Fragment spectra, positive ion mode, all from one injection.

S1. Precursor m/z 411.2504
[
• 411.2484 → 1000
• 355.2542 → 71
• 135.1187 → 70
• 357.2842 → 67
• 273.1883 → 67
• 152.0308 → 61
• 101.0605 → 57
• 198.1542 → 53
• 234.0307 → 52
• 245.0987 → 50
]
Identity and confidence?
Tentative composition C24H36NaO4+. This scan alone may not settle the call. RT 343 s.

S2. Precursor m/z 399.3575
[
• 296.2946 → 1000 (C19H38NO+ (loss of C4H9NO2))
• 297.2979 → 142
]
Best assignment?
Likely pendecamaine, CCCCCCCCCCCCCCCC(=O)NCCC[N+](C)(C)CC(=O)[O-] or a close isomer (C23H46N2O3, [M+H]+). Class: Carboxylic acids and derivatives. RT 389 s.
Structure candidates for C23H46N2O3 [M+H]+, most likely first: pendecamaine, CCCCCCCCCCCCCCCC(=O)NCCC[N+](C)(C)CC(=O)[O-]: 0.80 | not listed: 0.20

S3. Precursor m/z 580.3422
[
• 179.0477 → 1000 (C5H11N2O3S+)
• 162.0215 → 707 (C5H8NO3S+)
• 308.0913 → 417
• 233.0578 → 268
• 121.1016 → 248 (C9H13+)
• 116.0165 → 226 (C4H6NOS+)
• 144.0101 → 159 (C5H6NO2S+)
• 215.0531 → 145 (C7H9N3O5+•)
• 245.0592 → 143
• 149.1331 → 134
]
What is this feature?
C30H50N3O6S+; most likely C30H49N3O6S as [M+H]+. No structure assigned. Class: Carboxylic acids and derivatives. This scan alone may not settle the call. RT 380 s.
Structure candidates for C30H49N3O6S [M+H]+, most likely first: CC(C)=CCCC(C)=CCCC(C)=CCCC(C)=CCNC(CCC(=O)NC(CS)C(=O)NCC(=O)O)C(=O)O: 0.29 | CC(C)=CCCC(C)=CCCC(C)=CCCC(C)=CCSCC(NC(=O)CCC(N)C(=O)O)C(=O)NCC(=O)O: 0.18 | not listed: 0.53

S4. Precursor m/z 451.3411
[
• 357.2777 → 1000 (C24H37O2+ (loss of C3H10O3))
• 431.2457 → 411
• 215.1797 → 148 (C16H23+)
• 413.2278 → 144
• 149.1317 → 140 (C11H17+)
• 225.1601 → 122
• 449.2722 → 118
• 358.2801 → 110
• 247.1694 → 100 (C16H23O2+)
• 432.2462 → 90
]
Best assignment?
C27H47O5+; most likely C27H46O5 as [M+H]+. No structure assigned. Class: Steroids and steroid derivatives. RT 357 s.
Structure candidates for C27H46O5 [M+H]+, most likely first: COCCOC(=O)CCC(C)C1CCC2C3CCC4CC(O)CCC4(C)C3CC(O)C12C: 0.14 | CC(CCC(=O)OCCCO)C1CCC2C3C(O)CC4CC(O)CCC4(C)C3CCC12C: 0.09 | COCCOC(=O)CCC(C)C1CCC2C3C(O)CC4CC(O)CCC4(C)C3CCC12C: 0.06 | CC(CCC(=O)OCCCO)C1CCC2C3CC(O)C4CC(O)CCC4(C)C3CCC12C (in silico): 0.04 | not listed: 0.67

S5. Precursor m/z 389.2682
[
• 325.2526 → 1000 (C23H33O+ (loss of CH2O2 + H2O))
• 147.1165 → 581 (C11H15+)
• 307.2429 → 472
• 159.1163 → 389 (C12H15+)
• 199.1475 → 386 (C15H19+ (loss of C9H18O4))
• 353.2458 → 341 (C24H33O2+ (loss of 2 H2O))
• 213.1639 → 338 (C16H21+ (loss of C8H16O4))
• 211.1479 → 321 (C16H19+ (loss of C8H18O4))
• 197.1313 → 284 (C15H17+ (loss of C9H20O4))
• 145.1007 → 272 (C11H13+)
]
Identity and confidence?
Tentatively 3,12-Diketocholanic acid, CC(CCC(=O)O)C1CCC2C3CCC4CC(=O)CCC4(C)C3CC(=O)C12C (C24H36O4, [M+H]+). Class: Steroids and steroid derivatives. RT 343 s.
Structure candidates for C24H36O4 [M+H]+, most likely first: 3,12-Diketocholanic acid, CC(CCC(=O)O)C1CCC2C3CCC4CC(=O)CCC4(C)C3CC(=O)C12C: 0.65 | 7,12-Dioxo-5beta-cholan-24-oic acid, CC(CCC(=O)O)C1CCC2C3C(=O)CC4CCCCC4(C)C3CC(=O)C12C: 0.03 | not listed: 0.32

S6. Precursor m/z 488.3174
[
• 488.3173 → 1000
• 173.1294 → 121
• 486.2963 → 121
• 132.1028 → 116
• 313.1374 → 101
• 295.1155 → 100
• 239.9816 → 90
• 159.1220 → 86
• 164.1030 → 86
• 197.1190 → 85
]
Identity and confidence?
The ion is C27H47NNaO3S+. Another ion of the same compound would help confirm this. RT 372 s.

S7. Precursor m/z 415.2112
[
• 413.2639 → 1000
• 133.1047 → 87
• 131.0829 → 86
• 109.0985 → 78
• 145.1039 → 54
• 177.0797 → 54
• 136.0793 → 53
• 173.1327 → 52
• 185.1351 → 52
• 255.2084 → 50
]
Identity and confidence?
Tentative composition C24H31O6+. Some main peaks are unassigned, so the spectrum may be mixed. RT 347 s.

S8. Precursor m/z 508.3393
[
• 184.0717 → 1000 (C9H12O4+•)
• 508.3381 → 245 (precursor)
• 137.0976 → 112
• 159.1167 → 88 (C12H15+)
• 129.1009 → 75
• 255.1783 → 73
• 268.3010 → 72
• 272.8742 → 71
• 252.8892 → 69
• 342.1132 → 68
]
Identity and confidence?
Tentative composition C25H51NO7P+. Class: Glycerophospholipids. RT 386 s.

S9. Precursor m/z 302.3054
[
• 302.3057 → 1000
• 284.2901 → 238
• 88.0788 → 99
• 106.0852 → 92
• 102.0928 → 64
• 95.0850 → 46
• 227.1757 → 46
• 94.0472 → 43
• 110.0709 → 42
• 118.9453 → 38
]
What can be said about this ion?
C18H40NO2+; most likely C18H39NO2 as [M+H]+. No structure assigned. RT 349 s.

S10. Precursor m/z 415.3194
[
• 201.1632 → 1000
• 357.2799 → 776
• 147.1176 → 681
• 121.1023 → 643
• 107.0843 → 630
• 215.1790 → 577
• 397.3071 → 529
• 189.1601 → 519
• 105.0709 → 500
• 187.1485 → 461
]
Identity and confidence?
The ion is C27H43O3+. RT 356 s.

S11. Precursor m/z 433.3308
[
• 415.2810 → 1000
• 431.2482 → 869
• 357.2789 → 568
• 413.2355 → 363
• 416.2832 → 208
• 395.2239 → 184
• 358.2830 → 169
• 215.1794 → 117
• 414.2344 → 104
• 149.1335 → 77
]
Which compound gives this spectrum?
Tentative composition C27H45O4+. This scan alone may not settle the call. Some main peaks are unassigned, so the spectrum may be mixed. RT 356 s.

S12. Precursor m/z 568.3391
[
• 184.0732 → 1000 (C5H15NO4P+)
• 104.1070 → 159 (C5H14NO+)
• 568.3416 → 142 (precursor)
• 507.2497 → 106
• 124.9983 → 62
• 185.0766 → 58
• 550.3318 → 41
• 508.2530 → 31
]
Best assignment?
Probably LPC 22:6, C30H50NO7P, as [M+H]+. RT 380 s.

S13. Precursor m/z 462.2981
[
• 290.2833 → 1000 (C20H36N+ (loss of C3H9O6P))
• 308.2937 → 394 (C20H38NO+ (loss of C3H7O5P))
• 149.0959 → 222 (C10H13O+)
• 291.2871 → 210
• 388.2592 → 190 (C20H39NO4P+ (loss of C3H6O2))
• 189.1277 → 171 (C13H17O+)
• 155.0085 → 170
• 444.2823 → 160
• 309.2995 → 142
• 121.1006 → 113 (C9H13+)
]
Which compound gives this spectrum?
A weak lead: LPE O-18:3, C23H44NO6P, [M+H]+. RT 384 s.

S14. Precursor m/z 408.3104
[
• 355.2625 → 1000 (C24H35O2+ (loss of 2 H2O + NH3))
• 313.2141 → 179
• 147.1159 → 157 (C11H15+)
• 356.2629 → 157
• 145.0996 → 150
• 159.1169 → 147 (C12H15+)
• 213.1660 → 125
• 161.1299 → 106
• 181.1231 → 92
• 185.1301 → 89
]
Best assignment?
[M+NH4]+ of C24H38O4; a weak lead is 7alpha-hydroxy-3-oxo-5beta-cholan-24-oate, CC(CCC(=O)O)C1CCC2C3C(O)CC4CC(=O)CCC4(C)C3CCC12C or something close to it. Class: Steroids and steroid derivatives. RT 348 s.
Structure candidates, most likely first: 7alpha-hydroxy-3-oxo-5beta-cholan-24-oate, CC(CCC(=O)O)C1CCC2C3C(O)CC4CC(=O)CCC4(C)C3CCC12C as [M+NH4]+: 0.28 | 3a,7k-chenodeoxy-cholic-acid, CC(CCC(=O)O)C1CCC2C3C(=O)CC4CC(O)CCC4(C)C3CCC12C as [M+NH4]+: 0.13 | 12alpha-hydroxy-3-oxo-5beta-cholan-24-oate, CC(CCC(=O)O)C1CCC2C3CCC4CC(=O)CCC4(C)C3CC(O)C12C as [M+NH4]+: 0.07 | CC(CCC(=O)O)C1CCC2C3C(O)CC4CC(N)CCC4(C)C3CC(O)C12C as [M+H]+: 0.06 | 3alpha,12beta-Dihydroxy-5beta-chol-6-en-24-oic Acid, CC(CCC(=O)O)C1CCC2C3C=CC4CC(O)CCC4(C)C3CC(O)C12C as [M+NH4]+: 0.04 | not listed: 0.42

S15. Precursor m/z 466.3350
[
• 430.3134 → 1000 (C27H44NOS+ (loss of 2 H2O))
• 339.2663 → 695 (C24H35O+ (loss of C3H13NO2S))
• 215.1789 → 415 (C16H23+)
• 321.2585 → 316
• 175.1483 → 267 (C13H19+)
• 229.1584 → 255 (C16H21O+)
• 431.3207 → 255 (C27H45NOS+•)
• 211.1485 → 242 (C16H19+)
• 147.1178 → 224
• 161.1298 → 204
]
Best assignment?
Tentatively CSCCNC(=O)CCC(C)C1CCC2C3CCC4CC(O)CCC4(C)C3CC(O)C12C (C27H47NO3S, [M+H]+). Class: Steroids and steroid derivatives. RT 371 s.
Structure candidates for C27H47NO3S [M+H]+, most likely first: CSCCNC(=O)CCC(C)C1CCC2C3CCC4CC(O)CCC4(C)C3CC(O)C12C: 0.53 | CSCCNC(=O)CCC(C)C1CCC2C3C(O)CC4CC(O)CCC4(C)C3CCC12C: 0.06 | not listed: 0.41

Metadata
Organism or sample type: Mus musculus
Instrument: impact
Extract: methanol-water (1:1)
Method: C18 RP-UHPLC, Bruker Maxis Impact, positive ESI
Health: healthy
Material: caecum tissue
Project: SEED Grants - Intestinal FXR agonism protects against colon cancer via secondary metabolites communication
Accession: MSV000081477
